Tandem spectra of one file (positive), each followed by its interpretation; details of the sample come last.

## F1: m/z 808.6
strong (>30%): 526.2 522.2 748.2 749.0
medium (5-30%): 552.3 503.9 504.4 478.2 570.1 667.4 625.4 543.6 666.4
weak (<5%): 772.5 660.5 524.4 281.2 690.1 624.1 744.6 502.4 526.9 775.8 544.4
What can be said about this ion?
Tentative composition C46H83NO8P+. Retention 1348 s.

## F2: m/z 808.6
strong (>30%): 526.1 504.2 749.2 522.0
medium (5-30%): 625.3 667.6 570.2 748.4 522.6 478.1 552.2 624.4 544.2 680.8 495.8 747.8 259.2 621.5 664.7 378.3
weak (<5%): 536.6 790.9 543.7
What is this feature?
Tentative composition C46H83NO8P+. Retention 1351 s.

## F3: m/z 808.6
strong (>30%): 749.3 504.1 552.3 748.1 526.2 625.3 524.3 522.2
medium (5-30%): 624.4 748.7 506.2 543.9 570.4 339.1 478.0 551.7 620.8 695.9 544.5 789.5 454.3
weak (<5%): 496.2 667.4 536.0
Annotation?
Tentative composition C46H83NO8P+. Retention 1358 s.

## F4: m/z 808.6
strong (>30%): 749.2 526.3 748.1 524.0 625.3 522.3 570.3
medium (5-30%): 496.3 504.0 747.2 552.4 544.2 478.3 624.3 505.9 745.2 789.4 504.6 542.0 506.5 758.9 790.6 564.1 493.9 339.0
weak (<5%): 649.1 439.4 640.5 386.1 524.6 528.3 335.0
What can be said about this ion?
Tentative composition C46H83NO8P+. Retention 1361 s.

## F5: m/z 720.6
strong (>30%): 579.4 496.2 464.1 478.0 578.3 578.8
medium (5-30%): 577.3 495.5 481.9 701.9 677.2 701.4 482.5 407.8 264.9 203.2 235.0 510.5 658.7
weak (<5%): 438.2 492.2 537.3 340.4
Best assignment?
Tentative composition C39H79NO8P+. Retention 1362 s.

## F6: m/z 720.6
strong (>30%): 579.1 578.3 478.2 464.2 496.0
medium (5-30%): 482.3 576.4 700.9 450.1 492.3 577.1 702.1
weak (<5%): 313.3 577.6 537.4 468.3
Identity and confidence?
Tentative composition C39H79NO8P+. Retention 1365 s.

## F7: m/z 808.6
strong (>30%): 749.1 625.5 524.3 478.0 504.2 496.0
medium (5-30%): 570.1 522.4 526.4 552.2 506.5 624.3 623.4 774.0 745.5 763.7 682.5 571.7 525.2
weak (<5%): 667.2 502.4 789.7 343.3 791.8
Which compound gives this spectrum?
Tentative composition C46H83NO8P+. Retention 1372 s.

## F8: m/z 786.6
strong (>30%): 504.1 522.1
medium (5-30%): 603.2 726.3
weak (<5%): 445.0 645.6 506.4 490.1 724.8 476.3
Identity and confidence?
Tentative composition C44H85NO8P+. A better scan would help confirm this. Retention 1490 s.

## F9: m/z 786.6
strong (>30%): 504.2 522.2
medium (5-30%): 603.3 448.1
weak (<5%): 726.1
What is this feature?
Tentative composition C44H85NO8P+. A better scan would help confirm this. Retention 1491 s.

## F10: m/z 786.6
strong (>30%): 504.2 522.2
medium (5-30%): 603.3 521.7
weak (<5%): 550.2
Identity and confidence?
Tentative composition C44H85NO8P+. A better scan would help confirm this. Retention 1495 s.

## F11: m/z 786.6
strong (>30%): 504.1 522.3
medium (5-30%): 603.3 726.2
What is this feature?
Tentative composition C44H85NO8P+. Retention 1498 s.

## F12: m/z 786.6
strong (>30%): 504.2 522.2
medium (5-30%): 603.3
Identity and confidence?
Tentative composition C44H85NO8P+. Retention 1500 s.

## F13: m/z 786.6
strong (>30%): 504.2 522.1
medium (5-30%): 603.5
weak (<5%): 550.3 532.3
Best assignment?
Tentative composition C44H85NO8P+. Retention 1504 s.

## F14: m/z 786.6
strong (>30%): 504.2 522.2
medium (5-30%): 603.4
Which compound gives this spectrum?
Tentative composition C44H85NO8P+. Retention 1506 s.

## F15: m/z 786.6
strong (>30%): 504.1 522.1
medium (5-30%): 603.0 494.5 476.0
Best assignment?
Tentative composition C44H85NO8P+. Retention 1512 s.

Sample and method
Organism: Homo sapiens
Preparation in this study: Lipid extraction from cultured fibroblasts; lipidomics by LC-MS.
Material: fibroblast cells
Treatment: human cytomegalovirus infection
Genotype: PEX11 knockdown
Project: MetaboLights MTBLS652 - GNPS Infection-Induced Peroxisome Biogenesis Is a Metabolic Strategy for Herpesvirus Replication
Keywords: GNPS Metabolomics MetaboLights
Repository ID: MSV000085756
